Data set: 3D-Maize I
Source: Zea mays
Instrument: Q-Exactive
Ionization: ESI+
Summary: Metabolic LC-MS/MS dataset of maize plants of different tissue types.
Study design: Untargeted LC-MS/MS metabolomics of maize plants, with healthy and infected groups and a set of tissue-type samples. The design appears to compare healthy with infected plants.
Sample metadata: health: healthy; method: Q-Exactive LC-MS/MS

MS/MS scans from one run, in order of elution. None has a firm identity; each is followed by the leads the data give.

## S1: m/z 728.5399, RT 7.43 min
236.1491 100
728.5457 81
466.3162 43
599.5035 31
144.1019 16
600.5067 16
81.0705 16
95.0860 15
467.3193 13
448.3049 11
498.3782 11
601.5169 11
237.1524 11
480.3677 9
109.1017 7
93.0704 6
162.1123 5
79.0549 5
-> Small ions: 109.1017 C8H13+, 95.0860 C7H11+, 93.0704 C7H9+, 81.0705 C6H9+. No confident formula. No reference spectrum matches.

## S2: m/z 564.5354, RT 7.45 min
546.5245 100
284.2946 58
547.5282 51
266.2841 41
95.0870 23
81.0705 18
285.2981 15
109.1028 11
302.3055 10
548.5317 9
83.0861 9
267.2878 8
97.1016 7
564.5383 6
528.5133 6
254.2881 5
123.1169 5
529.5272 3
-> A weak lead: Cer 36:2;O2, C36H69NO3, [M+H]+.
Assigned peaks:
564.5383 precursor
546.5245 C36H68NO2+
528.5133 C36H66NO+
302.3055 C18H40NO2+
284.2946 C18H38NO+
266.2841 C18H36N+
123.1169 C9H15+
97.1016 C7H13+
83.0861 C6H11+
81.0705 C6H9+

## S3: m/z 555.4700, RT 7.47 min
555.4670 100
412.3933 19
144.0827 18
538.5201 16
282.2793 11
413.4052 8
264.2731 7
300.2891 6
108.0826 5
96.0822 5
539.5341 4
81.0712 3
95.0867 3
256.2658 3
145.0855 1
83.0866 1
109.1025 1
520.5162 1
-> Small ions: 83.0866 C6H11+. No confident formula. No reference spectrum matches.

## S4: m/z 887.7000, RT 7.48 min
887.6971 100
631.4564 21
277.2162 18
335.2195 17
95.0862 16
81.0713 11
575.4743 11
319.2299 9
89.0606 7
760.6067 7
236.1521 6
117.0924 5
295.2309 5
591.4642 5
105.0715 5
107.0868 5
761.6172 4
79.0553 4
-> Small ions: 95.0862 C7H11+, 89.0606 C4H9O2+. No confident formula. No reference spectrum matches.

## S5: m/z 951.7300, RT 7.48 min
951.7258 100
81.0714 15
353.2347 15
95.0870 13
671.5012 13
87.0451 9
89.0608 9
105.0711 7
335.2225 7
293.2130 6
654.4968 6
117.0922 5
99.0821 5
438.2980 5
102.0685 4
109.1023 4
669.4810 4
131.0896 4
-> Small ions: 89.0608 C4H9O2+, 87.0451 C4H7O2+. No confident formula. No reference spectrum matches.

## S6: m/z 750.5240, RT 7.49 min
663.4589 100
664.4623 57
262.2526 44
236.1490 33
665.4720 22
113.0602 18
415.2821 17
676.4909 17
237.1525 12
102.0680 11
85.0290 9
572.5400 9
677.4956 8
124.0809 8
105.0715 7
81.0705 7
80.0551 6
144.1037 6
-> Small ions: 113.0602 C6H9O2+, 85.0290 C4H5O2+, 81.0705 C6H9+. No confident formula. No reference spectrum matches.

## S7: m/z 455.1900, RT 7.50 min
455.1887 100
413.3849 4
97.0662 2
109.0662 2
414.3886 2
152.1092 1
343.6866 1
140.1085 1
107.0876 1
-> Ion formula probably C20H32NaO10+. Another ion of the same compound would help confirm this.

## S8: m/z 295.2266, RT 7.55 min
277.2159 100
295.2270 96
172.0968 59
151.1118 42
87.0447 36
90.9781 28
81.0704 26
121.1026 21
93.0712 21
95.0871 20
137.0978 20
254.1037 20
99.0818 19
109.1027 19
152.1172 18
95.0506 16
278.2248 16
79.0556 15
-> Ion formula C18H31O3+; adduct and structure open.

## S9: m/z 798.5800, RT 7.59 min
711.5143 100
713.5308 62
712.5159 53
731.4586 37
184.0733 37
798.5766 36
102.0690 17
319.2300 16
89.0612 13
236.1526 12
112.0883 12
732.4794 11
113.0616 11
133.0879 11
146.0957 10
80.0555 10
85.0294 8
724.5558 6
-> Small ions: 85.0294 C4H5O2+. No confident formula. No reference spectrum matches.

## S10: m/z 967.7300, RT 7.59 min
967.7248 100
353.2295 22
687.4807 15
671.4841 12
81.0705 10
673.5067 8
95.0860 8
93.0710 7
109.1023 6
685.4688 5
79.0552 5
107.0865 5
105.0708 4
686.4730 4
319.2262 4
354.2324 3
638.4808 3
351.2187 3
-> Small ions: 109.1023 C8H13+, 107.0865 C8H11+, 105.0708 C8H9+, 95.0860 C7H11+, 93.0710 C7H9+, 81.0705 C6H9+, 79.0552 C6H7+. No confident formula. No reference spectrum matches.

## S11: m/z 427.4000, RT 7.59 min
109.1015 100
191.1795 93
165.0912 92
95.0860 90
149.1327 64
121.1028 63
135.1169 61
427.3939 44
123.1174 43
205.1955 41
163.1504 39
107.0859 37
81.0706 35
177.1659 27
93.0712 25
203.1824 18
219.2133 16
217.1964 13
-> Small ions: 149.1327 C11H17+, 135.1169 C10H15+, 123.1174 C9H15+, 109.1015 C8H13+, 107.0859 C8H11+, 95.0860 C7H11+, 81.0706 C6H9+. Tentative formulas, best first: C24H51N4O2+ (score 0.20, explains 69%). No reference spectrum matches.

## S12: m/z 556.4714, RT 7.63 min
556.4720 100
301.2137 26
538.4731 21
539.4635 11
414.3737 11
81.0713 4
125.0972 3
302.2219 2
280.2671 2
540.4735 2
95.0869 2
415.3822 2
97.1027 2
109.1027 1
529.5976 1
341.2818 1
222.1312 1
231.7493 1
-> Ion formula C36H62NO3+; adduct and structure open. This scan alone may not settle the call.

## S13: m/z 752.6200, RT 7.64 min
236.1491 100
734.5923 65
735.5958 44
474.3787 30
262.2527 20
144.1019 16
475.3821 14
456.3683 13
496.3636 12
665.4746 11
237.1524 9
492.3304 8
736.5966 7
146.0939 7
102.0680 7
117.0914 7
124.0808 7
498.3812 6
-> Mass differences fit NH3 to 735.5958. Small ions: 117.0914 C6H13O2+. No confident formula. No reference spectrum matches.

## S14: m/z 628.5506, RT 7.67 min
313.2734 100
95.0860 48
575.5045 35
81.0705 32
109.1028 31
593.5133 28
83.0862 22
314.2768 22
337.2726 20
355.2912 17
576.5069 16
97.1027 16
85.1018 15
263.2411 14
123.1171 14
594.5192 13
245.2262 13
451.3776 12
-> C37H74NO6+; most likely C37H70O6 as [M+NH4]+. No structure assigned.
Assigned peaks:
593.5133 C37H69O5+
575.5045 C37H67O4+
313.2734 C19H37O3+
245.2262 C18H29+
123.1171 C9H15+
95.0860 C7H11+
85.1018 C6H13+
83.0862 C6H11+
81.0705 C6H9+

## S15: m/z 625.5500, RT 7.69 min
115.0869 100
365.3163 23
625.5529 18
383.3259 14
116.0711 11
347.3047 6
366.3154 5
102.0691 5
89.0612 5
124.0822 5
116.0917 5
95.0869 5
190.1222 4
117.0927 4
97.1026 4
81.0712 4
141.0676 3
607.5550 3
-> C37H73N2O5+; most likely C37H72N2O5 as [M+H]+. No structure assigned.
Assigned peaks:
625.5529 precursor
383.3259 C22H43N2O3+
365.3163 C22H41N2O2+
190.1222 C12H16NO+
116.0711 C5H10NO2+
115.0869 C5H11N2O+
Structure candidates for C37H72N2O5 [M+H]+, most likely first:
Ornithine-containing lipid, CC(C)CCCCCCCCCCCC(=O)OC(CCCCCCCCCCCC(C)C)CC(=O)NC(CCCN)C(=O)O (0.13)
other (0.87)

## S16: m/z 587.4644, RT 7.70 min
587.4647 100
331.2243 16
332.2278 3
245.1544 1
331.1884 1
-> Ion formula probably C35H64NaO5+.
Assigned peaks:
587.4647 precursor
331.2243 C19H32NaO3+
331.1884 C18H28NaO4+
245.1544 C16H21O2+

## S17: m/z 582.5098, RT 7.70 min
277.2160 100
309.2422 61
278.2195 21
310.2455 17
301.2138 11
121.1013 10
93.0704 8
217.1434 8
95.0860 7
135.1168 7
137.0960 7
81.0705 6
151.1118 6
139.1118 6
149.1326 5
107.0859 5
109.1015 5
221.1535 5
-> Ion formula probably C35H68NO5+. Another ion of the same compound would help confirm this.
Assigned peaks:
309.2422 C19H33O3+
277.2160 C18H29O2+
221.1535 C14H21O2+
217.1434 C11H21O4+
151.1118 C10H15O+
149.1326 C11H17+
139.1118 C9H15O+
137.0960 C9H13O+
135.1168 C10H15+
121.1013 C9H13+
109.1015 C8H13+
107.0859 C8H11+
95.0860 C7H11+
93.0704 C7H9+
81.0705 C6H9+

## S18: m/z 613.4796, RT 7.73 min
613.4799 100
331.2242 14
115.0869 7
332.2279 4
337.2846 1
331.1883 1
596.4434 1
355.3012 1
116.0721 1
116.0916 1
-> Ion formula probably C37H66NaO5+. This scan alone may not settle the call.
Assigned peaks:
613.4799 precursor
355.3012 C25H39O+
331.2242 C19H32NaO3+
331.1883 C18H28NaO4+

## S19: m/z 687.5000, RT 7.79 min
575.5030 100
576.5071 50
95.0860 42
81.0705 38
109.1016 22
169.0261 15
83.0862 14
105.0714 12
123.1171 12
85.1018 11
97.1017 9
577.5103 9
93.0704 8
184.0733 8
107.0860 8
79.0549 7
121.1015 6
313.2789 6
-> C38H72O8P+; most likely C38H71O8P as [M+H]+. No structure assigned. Likely class: Glycerophospholipids.
Assigned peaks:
575.5030 C37H67O4+
169.0261 C4H10O5P+
123.1171 C9H15+
121.1015 C9H13+
109.1016 C8H13+
107.0860 C8H11+
97.1017 C7H13+
95.0860 C7H11+
93.0704 C7H9+
85.1018 C6H13+
83.0862 C6H11+
81.0705 C6H9+
79.0549 C6H7+
Structure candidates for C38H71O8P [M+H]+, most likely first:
CCCCCC=CCC=CCCCCCCCC(=O)OC(COC(=O)CCCCCCCCCCCCCCC)COP(=O)(O)OC (0.21)
CCCCCCCC=CCCCCCCCC(=O)OCC(COP(=O)(O)OC)OC(=O)CCCCCCCC=CCCCCCCC (0.05)
other (0.74)
